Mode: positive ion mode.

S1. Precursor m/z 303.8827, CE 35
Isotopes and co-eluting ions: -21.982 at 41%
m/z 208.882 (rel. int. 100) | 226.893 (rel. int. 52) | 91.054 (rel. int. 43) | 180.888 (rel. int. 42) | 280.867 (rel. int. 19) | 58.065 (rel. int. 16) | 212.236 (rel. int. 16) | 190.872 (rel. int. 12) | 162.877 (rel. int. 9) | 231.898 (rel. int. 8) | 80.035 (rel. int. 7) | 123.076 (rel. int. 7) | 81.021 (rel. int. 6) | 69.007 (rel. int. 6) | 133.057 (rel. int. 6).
Reads as inorganic or metal-containing ion. A better scan would help confirm this. Estimated probability 0.78. RT = 8.2 min

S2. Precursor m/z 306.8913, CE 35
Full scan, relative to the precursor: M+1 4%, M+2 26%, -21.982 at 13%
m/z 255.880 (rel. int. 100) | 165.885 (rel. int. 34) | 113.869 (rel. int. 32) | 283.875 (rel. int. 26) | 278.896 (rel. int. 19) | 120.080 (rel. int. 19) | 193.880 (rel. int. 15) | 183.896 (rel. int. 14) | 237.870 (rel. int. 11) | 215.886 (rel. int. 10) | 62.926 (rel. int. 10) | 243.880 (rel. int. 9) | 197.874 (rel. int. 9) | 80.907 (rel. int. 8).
Reads as inorganic or metal-containing ion. Estimated probability 0.80. RT = 8.2 min

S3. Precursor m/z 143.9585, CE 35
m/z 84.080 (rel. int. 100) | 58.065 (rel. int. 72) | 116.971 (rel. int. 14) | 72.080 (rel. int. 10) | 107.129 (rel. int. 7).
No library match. No formula scored well. The spectrum may be mixed. RT = 8.3 min

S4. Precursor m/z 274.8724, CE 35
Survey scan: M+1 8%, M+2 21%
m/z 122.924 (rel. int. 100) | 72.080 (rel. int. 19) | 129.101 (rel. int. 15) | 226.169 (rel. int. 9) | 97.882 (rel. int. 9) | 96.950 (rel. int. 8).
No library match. No formula scored well. RT = 8.1 min

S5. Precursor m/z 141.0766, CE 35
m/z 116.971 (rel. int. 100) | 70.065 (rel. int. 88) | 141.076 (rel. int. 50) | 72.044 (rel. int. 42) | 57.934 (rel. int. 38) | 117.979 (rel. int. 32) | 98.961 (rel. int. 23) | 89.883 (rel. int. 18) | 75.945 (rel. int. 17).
Tentative composition C5H9N4O+. The spectrum may be mixed. RT = 8.3 min

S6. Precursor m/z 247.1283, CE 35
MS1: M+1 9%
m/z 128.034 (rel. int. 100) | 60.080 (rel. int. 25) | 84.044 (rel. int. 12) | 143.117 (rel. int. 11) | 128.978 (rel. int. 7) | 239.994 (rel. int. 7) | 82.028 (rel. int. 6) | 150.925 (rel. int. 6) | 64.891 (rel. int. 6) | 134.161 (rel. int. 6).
Tentative composition C10H19N2O5+. Estimated probability 0.80. RT = 8.2 min.
Annotated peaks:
  143.117: C7H15N2O+
  128.034: C5H6NO3+
  84.044: C4H6NO+
  82.028: C4H4NO+
  60.080: C3H10N+

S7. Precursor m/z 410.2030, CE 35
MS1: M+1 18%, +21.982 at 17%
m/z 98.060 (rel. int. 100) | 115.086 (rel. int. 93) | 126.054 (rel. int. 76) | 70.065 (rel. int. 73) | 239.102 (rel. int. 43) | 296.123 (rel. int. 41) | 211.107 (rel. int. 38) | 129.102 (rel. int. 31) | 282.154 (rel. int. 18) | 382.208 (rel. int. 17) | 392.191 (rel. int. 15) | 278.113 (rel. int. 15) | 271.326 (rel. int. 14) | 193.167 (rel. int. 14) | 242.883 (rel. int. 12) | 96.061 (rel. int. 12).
Tentative composition C18H28N5O6+. Estimated probability 0.61. RT = 8.3 min.
Annotated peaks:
  392.191: C18H26N5O5+ loss of H2O
  296.123: C13H18N3O5+
  282.154: C12H20N5O3+
  278.113: C13H16N3O4+
  239.102: C11H15N2O4+
  211.107: C10H15N2O3+
  129.102: C6H13N2O+
  126.054: C6H8NO2+
  115.086: C5H11N2O+
  98.060: C5H8NO+
  70.065: C4H8N+
Structure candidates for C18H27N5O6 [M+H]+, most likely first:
  NC(=O)C1CCCN1C(=O)CNC(=O)C1CC(O)CN1C(=O)C1CCCN1C=O (in silico) (14%)
  other (86%)

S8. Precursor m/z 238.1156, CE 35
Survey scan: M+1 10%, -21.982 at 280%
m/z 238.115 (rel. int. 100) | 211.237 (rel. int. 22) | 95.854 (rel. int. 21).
The ion is C9H17N3NaO3+. Another ion of the same compound would help confirm this. RT = 8.3 min

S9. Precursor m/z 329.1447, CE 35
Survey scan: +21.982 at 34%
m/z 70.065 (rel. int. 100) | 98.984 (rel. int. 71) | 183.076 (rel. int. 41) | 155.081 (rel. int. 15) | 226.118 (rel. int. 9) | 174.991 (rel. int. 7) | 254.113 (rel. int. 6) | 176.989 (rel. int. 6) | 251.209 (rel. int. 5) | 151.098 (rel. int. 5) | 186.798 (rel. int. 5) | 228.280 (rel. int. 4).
Tentative composition C13H21N4O6+. Estimated probability 0.58. RT = 8.3 min.
Annotated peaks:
  254.113: C11H16N3O4+ loss of C2H5NO2
  226.118: C10H16N3O3+
  183.076: C8H11N2O3+
  155.081: C7H11N2O2+
  151.098: C7H11N4+
  70.065: C4H8N+
Structure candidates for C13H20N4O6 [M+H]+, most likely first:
  CC(NC(=O)C1CCCN1C(=O)CNC=O)C(=O)NCC(=O)O (in silico) (15%)
  other (85%)

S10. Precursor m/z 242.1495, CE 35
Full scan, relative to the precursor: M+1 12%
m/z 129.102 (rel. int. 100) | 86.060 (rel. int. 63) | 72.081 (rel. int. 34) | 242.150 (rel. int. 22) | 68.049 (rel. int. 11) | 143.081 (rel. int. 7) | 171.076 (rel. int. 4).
[M+H]+ of C11H19N3O3; probably O=C(NCC(=O)N1CCCC1)C1CC(O)CN1 or a near isomer. Class: Carboxylic acids and derivatives. Estimated probability 0.77. RT = 8.2 min.
Annotated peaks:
  242.150: precursor
  143.081: C6H11N2O2+ loss of C5H9NO
  129.102: C6H13N2O+
  86.060: C4H8NO+
  72.081: C4H10N+
  68.049: C4H6N+
Structure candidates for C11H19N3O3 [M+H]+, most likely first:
  O=C(NCC(=O)N1CCCC1)C1CC(O)CN1 (77%)
  other (23%)

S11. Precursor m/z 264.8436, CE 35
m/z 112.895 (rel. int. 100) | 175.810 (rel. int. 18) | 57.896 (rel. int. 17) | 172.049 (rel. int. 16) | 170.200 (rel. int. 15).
Reads as inorganic or metal-containing ion. Estimated probability 0.65. RT = 8.2 min

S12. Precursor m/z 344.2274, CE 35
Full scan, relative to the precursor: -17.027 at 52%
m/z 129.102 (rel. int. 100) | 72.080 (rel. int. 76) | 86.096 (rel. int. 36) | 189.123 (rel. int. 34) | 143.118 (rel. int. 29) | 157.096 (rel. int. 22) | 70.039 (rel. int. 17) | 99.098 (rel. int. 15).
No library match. No formula scored well. RT = 8.4 min

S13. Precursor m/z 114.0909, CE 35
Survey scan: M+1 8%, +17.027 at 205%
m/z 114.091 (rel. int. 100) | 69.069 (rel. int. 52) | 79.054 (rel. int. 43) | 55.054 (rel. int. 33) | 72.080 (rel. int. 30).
The ion is C6H12NO+. Estimated probability 1.00. RT = 8.3 min.
Annotated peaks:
  114.091: precursor
  79.054: C6H7+ loss of H2O + NH3
  72.080: C4H10N+ loss of C2H2O
  69.069: C5H9+ loss of CH3NO
  55.054: C4H7+ loss of C2H5NO
Structure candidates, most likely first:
  beta-Homovaline, CC(C)C(N)CC(=O)O as [M+H-H2O]+ (30%)
  Caprolactam, OC1=NCCCCC1 as [M+H]+ (5%)
  other (65%)

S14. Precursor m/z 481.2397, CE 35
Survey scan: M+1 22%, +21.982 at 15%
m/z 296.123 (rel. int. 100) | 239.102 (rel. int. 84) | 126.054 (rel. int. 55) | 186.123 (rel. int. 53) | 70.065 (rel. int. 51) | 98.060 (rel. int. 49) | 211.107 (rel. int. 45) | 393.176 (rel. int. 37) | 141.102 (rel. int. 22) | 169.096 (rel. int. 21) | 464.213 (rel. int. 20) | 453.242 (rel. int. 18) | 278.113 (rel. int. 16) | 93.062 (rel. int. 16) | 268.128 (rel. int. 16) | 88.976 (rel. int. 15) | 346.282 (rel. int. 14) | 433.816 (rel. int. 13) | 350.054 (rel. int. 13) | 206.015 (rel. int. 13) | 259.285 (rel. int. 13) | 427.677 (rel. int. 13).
C21H33N6O7+; most likely C21H32N6O7 as [M+H]+. No structure assigned. Estimated probability 0.89. RT = 8.3 min.
Annotated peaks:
  464.213: C21H30N5O7+ loss of NH3
  296.123: C13H18N3O5+
  278.113: C15H18O5+•
  268.128: C12H18N3O4+
  239.102: C11H15N2O4+
  211.107: C10H15N2O3+
  186.123: C8H16N3O2+
  169.096: C8H13N2O2+
  141.102: C7H13N2O+
  126.054: C6H8NO2+
  98.060: C5H8NO+
  70.065: C4H8N+
Structure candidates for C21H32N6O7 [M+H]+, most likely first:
  CC(NC(=O)C1CCCN1C(=O)CNC(=O)C1CC(O)CN1C(=O)C1CCCN1C=O)C(N)=O (in silico) (22%)
  other (78%)

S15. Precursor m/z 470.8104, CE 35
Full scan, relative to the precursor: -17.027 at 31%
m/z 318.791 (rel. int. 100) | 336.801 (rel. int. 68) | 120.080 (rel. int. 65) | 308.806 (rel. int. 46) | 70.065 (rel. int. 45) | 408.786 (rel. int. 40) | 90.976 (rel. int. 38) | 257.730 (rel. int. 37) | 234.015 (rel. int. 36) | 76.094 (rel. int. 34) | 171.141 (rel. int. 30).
Reads as inorganic or metal-containing ion. A better scan would help confirm this. Estimated probability 0.78. RT = 8.2 min

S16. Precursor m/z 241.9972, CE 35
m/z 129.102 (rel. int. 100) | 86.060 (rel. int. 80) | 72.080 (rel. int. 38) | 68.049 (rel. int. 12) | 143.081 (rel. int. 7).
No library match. No formula scored well. The spectrum may be mixed. RT = 8.2 min

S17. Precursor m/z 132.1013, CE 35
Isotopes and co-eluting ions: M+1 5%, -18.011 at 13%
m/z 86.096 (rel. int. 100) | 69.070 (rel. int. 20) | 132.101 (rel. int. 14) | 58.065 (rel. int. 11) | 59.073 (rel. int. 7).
Tentatively Isoleucine, CCC(C)C(N)C(=O)O or a related isomer (C6H13NO2, [M+H]+). Class: Carboxylic acids and derivatives. Estimated probability 0.52. RT = 8.4 min.
Annotated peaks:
  132.101: precursor
  86.096: C5H12N+ loss of CH2O2
  69.070: C5H9+ loss of CH5NO2
  58.065: C3H8N+ loss of C3H6O2
Structure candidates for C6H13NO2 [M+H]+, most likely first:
  Isoleucine, CCC(C)C(N)C(=O)O (52%)
  Leucine, CC(C)CC(N)C(=O)O (9%)
  Norleucine, CCCCC(N)C(=O)O (3%)
  other (36%)

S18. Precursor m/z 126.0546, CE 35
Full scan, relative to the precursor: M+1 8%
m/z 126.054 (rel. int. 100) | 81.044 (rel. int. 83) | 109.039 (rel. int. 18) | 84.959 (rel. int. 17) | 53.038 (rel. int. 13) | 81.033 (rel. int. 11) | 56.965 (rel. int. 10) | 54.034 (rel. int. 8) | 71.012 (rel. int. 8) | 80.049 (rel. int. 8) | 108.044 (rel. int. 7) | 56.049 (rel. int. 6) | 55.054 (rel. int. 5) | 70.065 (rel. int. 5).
The ion is C6H8NO2+. RT = 8.1 min

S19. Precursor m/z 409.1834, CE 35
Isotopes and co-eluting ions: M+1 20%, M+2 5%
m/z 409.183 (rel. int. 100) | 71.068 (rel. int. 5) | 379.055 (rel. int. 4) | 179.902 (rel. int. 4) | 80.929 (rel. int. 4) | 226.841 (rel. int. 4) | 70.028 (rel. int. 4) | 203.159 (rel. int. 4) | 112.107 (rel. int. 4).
The ion is C17H30KN4O5+. Another ion of the same compound would help confirm this. RT = 8.2 min

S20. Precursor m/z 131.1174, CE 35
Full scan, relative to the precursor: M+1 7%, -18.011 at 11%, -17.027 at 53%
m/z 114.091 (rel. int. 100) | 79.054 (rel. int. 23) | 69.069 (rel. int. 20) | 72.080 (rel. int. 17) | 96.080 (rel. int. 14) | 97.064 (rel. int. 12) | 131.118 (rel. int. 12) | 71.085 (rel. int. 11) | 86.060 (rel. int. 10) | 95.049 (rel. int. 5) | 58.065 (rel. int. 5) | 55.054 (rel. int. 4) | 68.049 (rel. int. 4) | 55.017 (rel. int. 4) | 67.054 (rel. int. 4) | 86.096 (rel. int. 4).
Tentatively epsilon-aminocaproamide, NCCCCCC(N)=O (C6H14N2O, [M+H]+). Estimated probability 0.56. RT = 8.3 min.
Annotated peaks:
  131.118: precursor
  114.091: C6H12NO+ loss of NH3
  96.080: C6H10N+ loss of H2O + NH3
  86.060: C4H8NO+ loss of C2H7N
  72.080: C4H10N+ loss of C2H5NO
  71.085: C5H11+ loss of CH4N2O
  69.069: C5H9+ loss of CH6N2O
  58.065: C3H8N+ loss of C3H7NO
  55.054: C4H7+ loss of C2H8N2O
Structure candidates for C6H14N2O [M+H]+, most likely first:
  epsilon-aminocaproamide, NCCCCCC(N)=O (56%)
  other (44%)

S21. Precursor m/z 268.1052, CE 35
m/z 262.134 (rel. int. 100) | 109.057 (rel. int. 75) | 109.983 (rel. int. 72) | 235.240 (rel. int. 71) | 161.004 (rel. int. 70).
Tentative composition C10H19KN3O3+. Another ion of the same compound would help confirm this. Much of the strong signal is not assigned to this ion. RT = 8.2 min

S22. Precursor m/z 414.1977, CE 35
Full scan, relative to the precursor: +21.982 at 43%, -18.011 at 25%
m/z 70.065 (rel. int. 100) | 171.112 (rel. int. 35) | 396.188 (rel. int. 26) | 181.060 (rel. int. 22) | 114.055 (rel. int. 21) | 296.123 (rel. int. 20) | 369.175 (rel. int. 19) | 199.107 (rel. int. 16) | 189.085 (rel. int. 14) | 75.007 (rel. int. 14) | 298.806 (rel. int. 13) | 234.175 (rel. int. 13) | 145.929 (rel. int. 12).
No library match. No formula scored well. Losses from the precursor: H2O to 396.188, CH3NO to 369.175. RT = 8.2 min

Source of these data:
Species: Homo sapiens
Instrument: Obitrap ID-X Tribrid
Run details: decomposition stage: Skeletonised; time: 790 days post-mortem; clinical group: deceased body donor; method: HILIC, positive ESI, metabolomics; material: tibial bone
Dataset: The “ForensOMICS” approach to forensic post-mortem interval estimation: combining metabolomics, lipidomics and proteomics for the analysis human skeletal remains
